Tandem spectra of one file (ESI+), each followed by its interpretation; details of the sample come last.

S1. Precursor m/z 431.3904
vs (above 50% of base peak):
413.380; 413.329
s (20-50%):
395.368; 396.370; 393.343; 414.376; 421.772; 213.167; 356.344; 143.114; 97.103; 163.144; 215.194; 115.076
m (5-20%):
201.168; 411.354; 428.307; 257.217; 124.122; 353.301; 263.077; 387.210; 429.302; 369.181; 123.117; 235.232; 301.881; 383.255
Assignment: Best ion formula, uncertain: C29H51O2+. Much of the strong signal is not assigned to this ion. Eluted at 7.9 min.

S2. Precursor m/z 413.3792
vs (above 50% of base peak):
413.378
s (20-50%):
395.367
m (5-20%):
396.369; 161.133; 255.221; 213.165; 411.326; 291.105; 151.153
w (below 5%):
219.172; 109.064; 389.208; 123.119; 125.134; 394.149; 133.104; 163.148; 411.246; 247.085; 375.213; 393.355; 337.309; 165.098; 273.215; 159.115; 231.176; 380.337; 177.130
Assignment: Best ion formula, uncertain: C29H49O+. Estimated probability 0.90. Eluted at 7.9 min.
Possible structures for C29H48O [M+H]+ (probability): 24-Methylenelophenol, C=C(CCC(C)C1CCC2C3=CCC4C(C)C(O)CCC4(C)C3CCC21C)C(C)C 0.31; 4alpha-Methylfecosterol, C=C(CCC(C)C1CCC2C3=C(CCC21C)C1(C)CCC(O)C(C)C1CC3)C(C)C 0.07; other 0.62
Annotated peaks: m/z 109.064 C7H9O+; m/z 123.119 C9H15+; m/z 125.134 C9H17+; m/z 159.115 C12H15+; m/z 161.133 C12H17+; m/z 163.148 C12H19+; m/z 213.165 C16H21+; m/z 219.172 C15H23O+; m/z 231.176 C16H23O+; m/z 395.367 C29H47+ (loss of H2O); m/z 413.378 C29H49O+ (precursor)

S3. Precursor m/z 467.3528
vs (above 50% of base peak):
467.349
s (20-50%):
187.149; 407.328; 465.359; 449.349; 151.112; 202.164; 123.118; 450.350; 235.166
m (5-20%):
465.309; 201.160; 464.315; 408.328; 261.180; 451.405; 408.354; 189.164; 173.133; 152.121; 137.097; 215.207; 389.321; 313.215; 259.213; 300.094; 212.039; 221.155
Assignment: Best ion formula, uncertain: C31H47O3+. Eluted at 7.9 min.

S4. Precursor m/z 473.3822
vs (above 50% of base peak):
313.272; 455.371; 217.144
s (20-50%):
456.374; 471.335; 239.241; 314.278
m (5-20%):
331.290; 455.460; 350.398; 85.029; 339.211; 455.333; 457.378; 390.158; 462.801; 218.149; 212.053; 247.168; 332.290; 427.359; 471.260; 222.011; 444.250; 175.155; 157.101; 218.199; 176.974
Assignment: Best ion formula, uncertain: C27H53O6+. Eluted at 7.8 min.
Annotated peaks: m/z 85.029 C4H5O2+; m/z 157.101 C12H13+; m/z 217.144 C11H21O4+; m/z 247.168 C16H23O2+; m/z 313.272 C19H37O3+; m/z 455.371 C27H51O5+ (loss of H2O)

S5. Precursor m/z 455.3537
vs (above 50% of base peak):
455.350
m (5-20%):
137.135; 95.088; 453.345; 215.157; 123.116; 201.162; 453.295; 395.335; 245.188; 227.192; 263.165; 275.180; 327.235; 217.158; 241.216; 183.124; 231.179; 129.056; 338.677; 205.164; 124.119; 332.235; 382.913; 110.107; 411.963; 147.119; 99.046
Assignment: Best ion formula, uncertain: C30H47O3+. Eluted at 7.9 min.

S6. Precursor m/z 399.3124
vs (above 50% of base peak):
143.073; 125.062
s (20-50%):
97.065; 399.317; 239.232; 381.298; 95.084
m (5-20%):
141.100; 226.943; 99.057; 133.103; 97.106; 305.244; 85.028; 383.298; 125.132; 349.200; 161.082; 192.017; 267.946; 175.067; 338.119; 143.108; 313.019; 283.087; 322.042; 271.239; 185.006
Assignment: The ion is C23H43O5+. This scan alone may not settle the call. Much of the strong signal is not assigned to this ion. Eluted at 7.7 min.

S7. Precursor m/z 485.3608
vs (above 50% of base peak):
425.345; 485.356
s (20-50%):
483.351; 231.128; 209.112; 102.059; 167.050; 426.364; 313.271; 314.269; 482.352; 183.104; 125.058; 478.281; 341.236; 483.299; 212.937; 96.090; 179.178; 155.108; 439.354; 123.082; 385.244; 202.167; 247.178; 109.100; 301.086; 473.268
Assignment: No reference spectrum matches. No confident formula. Neutral losses: CH2O2 to 439.354. Small ions: 123.082 C8H11O+. Eluted at 7.6 min.

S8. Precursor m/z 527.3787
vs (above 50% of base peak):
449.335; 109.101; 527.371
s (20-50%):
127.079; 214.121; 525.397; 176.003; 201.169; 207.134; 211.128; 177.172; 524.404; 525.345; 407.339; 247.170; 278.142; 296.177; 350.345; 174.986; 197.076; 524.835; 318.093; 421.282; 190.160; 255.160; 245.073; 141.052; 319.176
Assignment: Best ion formula, uncertain: C33H51O5+. This scan alone may not settle the call. Much of the strong signal is not assigned to this ion. Eluted at 7.9 min.

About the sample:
Acquired on: maXis
Run type: blank
Method: C18 reverse phase, ESI positive, maXis
Title: Shiseido skin samples
